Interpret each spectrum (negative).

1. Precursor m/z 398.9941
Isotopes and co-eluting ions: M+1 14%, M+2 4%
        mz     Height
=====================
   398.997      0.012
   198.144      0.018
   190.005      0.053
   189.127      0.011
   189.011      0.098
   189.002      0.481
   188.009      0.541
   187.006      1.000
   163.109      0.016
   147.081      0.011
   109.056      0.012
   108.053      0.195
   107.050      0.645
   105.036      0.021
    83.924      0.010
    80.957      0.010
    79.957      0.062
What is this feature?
Tentative formulas, best first: C9H13N4O8P2S- 0.21. Eluted at 171 s. Energy setting: 15.

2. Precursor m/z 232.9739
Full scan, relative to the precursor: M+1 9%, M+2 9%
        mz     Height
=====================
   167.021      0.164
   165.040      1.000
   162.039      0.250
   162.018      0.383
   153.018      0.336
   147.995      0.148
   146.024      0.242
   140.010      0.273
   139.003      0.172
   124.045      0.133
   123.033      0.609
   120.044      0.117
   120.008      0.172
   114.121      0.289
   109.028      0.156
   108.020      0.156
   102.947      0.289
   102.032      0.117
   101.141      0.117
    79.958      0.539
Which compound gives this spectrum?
The ion is C7H5O7S-. A better scan would help confirm this. Some main peaks are unassigned, so the spectrum may be mixed. Eluted at 102 s. Energy setting: 15.

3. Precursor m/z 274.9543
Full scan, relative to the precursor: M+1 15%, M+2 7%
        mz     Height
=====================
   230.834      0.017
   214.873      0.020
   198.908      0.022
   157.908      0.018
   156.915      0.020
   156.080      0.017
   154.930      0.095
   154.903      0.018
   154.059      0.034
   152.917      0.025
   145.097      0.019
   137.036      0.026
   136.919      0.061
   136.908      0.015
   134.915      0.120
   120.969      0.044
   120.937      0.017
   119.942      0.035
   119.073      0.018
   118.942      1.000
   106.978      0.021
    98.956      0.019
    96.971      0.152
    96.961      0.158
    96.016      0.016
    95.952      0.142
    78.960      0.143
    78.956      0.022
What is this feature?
Likely inorganic or metal-containing ion. (p = 0.80). Eluted at 40 s. Energy setting: 15.

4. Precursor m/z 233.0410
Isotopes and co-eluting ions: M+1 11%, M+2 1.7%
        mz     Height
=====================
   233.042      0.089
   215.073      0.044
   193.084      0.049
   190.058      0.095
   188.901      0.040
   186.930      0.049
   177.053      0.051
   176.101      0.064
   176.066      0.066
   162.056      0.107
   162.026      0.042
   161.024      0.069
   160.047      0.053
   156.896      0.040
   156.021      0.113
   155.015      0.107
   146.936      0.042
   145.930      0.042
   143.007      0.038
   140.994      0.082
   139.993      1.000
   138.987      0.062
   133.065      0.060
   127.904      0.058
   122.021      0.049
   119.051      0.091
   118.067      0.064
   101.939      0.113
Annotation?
Best ion formula, uncertain: C10H10NaO5-. Another ion of the same compound would help confirm this. Some main peaks are unassigned, so the spectrum may be mixed. Eluted at 200 s. Energy setting: 15.

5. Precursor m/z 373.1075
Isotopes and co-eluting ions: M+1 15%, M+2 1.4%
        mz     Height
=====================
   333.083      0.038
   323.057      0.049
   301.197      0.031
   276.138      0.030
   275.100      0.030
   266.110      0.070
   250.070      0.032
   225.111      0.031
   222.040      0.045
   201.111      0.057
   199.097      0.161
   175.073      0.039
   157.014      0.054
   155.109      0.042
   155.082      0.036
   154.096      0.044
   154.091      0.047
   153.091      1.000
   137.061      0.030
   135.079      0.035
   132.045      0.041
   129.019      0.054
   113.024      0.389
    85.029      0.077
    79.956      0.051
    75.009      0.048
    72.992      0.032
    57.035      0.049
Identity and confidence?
Tentative formulas, best first: C15H21N2O7S- 0.18. Eluted at 150 s. Energy setting: 15.

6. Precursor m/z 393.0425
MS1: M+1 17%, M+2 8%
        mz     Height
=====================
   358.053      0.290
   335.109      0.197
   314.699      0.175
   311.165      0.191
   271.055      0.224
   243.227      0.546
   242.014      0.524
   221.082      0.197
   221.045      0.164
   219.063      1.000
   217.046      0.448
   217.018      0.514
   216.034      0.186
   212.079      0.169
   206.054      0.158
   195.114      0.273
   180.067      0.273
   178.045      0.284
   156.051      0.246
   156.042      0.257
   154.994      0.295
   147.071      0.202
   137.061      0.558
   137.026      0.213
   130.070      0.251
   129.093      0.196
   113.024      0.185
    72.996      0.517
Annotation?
Not annotated. Eluted at 156 s. Energy setting: 15.

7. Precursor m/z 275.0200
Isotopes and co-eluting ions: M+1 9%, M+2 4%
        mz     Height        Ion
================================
   275.020      0.179
   200.086      0.012
   197.071      0.016
   196.069      0.166
   195.065      1.000 C10H11O4- (loss of SO3)
   194.053      0.038
   193.048      0.049
   182.021      0.019
   180.040      0.031
   180.033      0.011
   179.029      0.038
   178.024      0.018
   168.007      0.016
   166.999      0.040
   151.076      0.070 C9H11O2- (loss of CO5S)
   150.063      0.038
   149.060      0.033
   136.053      0.300
   135.045      0.482 C8H7O2- (loss of C2H4O5S)
   134.037      0.134
   133.029      0.012
   123.046      0.036
   123.009      0.041
   121.027      0.054
   119.050      0.112 C8H7O- (loss of C2H4O6S)
   108.019      0.068
    79.959      0.015
    59.014      0.033
Annotation?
[M-H]- of C10H12O7S; probably Dihydro-ferulic acid sulfate, COc1cc(CCC(=O)O)ccc1OS(=O)(=O)O or a near isomer. Likely class: Phenylpropanoic acids. (p = 0.71). Eluted at 133 s. Energy setting: 15.
Possible structures for C10H12O7S [M-H]- (probability): Dihydro-ferulic acid sulfate, COc1cc(CCC(=O)O)ccc1OS(=O)(=O)O (24%) | COc1ccc(CCC(=O)O)cc1OS(=O)(=O)O (9%) | not listed (67%)

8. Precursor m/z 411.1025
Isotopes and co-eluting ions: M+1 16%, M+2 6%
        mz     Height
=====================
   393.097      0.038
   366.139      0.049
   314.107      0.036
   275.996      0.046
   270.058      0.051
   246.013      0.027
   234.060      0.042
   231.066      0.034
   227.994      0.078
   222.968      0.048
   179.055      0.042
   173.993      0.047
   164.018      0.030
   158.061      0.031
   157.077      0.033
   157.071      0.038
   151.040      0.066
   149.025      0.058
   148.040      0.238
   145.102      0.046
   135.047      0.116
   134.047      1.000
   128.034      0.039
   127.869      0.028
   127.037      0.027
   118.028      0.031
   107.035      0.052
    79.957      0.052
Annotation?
Tentative formulas, best first: C19H18F3N2O3S- 0.13. Eluted at 109 s. Energy setting: 15.

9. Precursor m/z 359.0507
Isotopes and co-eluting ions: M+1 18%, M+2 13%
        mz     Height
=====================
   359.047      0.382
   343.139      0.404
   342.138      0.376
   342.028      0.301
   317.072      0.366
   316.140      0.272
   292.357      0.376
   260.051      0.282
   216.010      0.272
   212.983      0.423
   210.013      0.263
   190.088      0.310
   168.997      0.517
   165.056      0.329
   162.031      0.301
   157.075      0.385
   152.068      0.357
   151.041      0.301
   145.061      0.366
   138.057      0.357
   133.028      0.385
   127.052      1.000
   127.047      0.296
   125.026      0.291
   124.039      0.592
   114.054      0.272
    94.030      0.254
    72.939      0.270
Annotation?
Tentative formulas, best first: C17H15N2O3S2- 0.14. Eluted at 110 s. Energy setting: 15.

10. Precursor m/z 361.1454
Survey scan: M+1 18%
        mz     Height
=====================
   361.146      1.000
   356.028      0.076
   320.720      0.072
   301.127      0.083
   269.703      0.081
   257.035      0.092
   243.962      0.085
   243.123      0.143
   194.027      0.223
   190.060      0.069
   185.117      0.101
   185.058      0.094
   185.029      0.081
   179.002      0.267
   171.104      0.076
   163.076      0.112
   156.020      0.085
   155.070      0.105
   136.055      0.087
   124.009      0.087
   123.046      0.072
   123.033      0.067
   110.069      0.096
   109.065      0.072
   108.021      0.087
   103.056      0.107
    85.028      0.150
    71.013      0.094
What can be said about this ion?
Losses from the precursor: C2H4O2 to 301.127. Eluted at 131 s. Energy setting: 15.

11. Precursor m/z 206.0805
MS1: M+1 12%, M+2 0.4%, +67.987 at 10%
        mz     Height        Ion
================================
   206.080      0.214
   173.072      0.198
   165.075      0.437
   165.058      0.127
   164.071      1.000 C9H10NO2- (loss of C2H2O)
   162.983      0.278
   151.841      0.119
   151.816      0.111
   147.045      0.556 C9H7O2- (loss of C2H5NO)
   139.078      0.151
   139.073      0.143
   139.029      0.214
   137.023      0.182
   133.063      0.119
   125.026      0.254
   124.021      0.143
   121.997      0.119
    75.004      0.135
What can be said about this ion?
Ion C11H12NO3-, likely [M-H]- of C11H13NO3; structure open. A better scan would help confirm this. (p = 0.72). Eluted at 191 s. Energy setting: 15.
Possible structures for C11H13NO3 [M-H]- (probability): N-acetylphenylalanine, CC(=O)NC(Cc1ccccc1)C(=O)O (10%) | not listed (90%)

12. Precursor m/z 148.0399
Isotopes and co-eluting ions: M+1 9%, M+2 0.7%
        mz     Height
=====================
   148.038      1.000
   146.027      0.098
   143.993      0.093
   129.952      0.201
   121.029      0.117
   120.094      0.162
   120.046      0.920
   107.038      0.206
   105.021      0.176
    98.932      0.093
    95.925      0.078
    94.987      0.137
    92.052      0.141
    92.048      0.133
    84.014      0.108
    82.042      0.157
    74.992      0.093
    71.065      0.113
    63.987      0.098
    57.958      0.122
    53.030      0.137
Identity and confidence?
Tentative formulas, best first: C8H6NO2- 0.92. Top candidate: [M-H]- of C8H7NO2. Under C8H6NO2-: main product ions: 121.029 C7H5O2-, 120.046 C7H6NO-, 92.052 C6H6N-. Losses from the precursor: HCN to 121.029, CO to 120.046. Eluted at 108 s. Energy setting: 15.

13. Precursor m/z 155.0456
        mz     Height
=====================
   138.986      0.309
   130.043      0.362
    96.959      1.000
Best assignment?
Best ion formula, uncertain: C6H7N2O3-. The spectrum may be mixed. Eluted at 50 s. Energy setting: 15.

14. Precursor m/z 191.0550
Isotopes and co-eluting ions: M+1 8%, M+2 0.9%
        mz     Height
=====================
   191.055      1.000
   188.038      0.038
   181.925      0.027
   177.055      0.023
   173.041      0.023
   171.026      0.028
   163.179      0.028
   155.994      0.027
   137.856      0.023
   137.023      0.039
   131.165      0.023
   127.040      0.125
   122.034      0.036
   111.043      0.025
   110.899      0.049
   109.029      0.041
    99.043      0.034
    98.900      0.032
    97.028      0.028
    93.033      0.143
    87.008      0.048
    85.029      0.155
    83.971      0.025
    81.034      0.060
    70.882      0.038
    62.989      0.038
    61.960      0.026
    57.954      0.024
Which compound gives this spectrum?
Tentatively Quinic acid, O=C(O)C1(O)CC(O)C(O)C(O)C1 (C7H12O6, [M-H]-). Eluted at 43 s. Energy setting: 15.

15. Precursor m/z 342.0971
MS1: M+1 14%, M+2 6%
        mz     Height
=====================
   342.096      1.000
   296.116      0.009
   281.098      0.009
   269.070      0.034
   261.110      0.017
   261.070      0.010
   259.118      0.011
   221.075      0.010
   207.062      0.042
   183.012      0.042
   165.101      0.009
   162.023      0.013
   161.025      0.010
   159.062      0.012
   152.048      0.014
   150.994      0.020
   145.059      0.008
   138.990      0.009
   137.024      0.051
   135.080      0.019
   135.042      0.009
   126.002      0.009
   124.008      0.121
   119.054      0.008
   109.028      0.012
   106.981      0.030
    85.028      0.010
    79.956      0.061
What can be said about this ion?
Tentative formulas, best first: C10H20N3O8S- 0.08. Eluted at 187 s. Energy setting: 15.

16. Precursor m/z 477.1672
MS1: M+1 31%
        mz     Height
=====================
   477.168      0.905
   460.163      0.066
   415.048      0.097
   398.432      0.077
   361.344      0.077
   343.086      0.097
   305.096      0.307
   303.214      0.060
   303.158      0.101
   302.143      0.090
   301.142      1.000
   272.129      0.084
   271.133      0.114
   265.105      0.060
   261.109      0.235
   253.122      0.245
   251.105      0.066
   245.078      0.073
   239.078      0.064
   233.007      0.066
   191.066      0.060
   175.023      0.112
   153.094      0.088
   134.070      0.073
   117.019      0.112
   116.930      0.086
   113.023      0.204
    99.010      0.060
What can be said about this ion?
No confident match or formula. Eluted at 205 s. Energy setting: 15.

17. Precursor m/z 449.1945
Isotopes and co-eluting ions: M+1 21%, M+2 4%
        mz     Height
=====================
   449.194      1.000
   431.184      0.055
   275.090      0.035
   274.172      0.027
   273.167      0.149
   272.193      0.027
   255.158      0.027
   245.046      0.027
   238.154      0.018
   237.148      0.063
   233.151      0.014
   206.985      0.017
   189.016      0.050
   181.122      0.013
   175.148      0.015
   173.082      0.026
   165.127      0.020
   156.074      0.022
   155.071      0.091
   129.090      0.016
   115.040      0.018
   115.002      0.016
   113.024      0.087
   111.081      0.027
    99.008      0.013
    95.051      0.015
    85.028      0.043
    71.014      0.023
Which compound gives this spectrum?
Losses from the precursor: H2O to 431.184. Eluted at 207 s. Energy setting: 15.

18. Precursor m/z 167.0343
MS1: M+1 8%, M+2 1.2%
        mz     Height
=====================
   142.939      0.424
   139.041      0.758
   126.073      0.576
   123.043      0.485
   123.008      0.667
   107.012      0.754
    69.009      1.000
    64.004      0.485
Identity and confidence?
Best ion formula, uncertain: C8H7O4-. Eluted at 122 s. Energy setting: 15.

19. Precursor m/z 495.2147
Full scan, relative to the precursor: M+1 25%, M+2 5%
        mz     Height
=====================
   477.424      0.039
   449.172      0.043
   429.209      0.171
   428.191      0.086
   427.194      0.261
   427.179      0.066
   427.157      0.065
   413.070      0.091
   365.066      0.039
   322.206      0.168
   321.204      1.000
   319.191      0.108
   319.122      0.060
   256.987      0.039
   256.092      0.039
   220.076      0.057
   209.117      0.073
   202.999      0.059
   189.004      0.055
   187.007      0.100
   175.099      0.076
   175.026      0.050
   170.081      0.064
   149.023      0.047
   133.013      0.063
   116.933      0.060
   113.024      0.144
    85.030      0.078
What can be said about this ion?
Tentative formulas, best first: C24H35N2O7S- 0.08. Eluted at 180 s. Energy setting: 15.

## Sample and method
Mass spectrometer: Waters SYNAPT G2-S
